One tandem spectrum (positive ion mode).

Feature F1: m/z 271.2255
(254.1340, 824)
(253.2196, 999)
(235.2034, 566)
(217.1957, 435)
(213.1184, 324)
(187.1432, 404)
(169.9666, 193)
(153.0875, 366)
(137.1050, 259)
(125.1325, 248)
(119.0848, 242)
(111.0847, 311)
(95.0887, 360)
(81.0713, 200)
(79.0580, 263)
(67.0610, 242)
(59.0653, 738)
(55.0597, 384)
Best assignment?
Tentative composition C16H31O3+. A better scan would help confirm this. Eluted at 5.1 min.

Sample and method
This injection: run type: pooled QC
Study: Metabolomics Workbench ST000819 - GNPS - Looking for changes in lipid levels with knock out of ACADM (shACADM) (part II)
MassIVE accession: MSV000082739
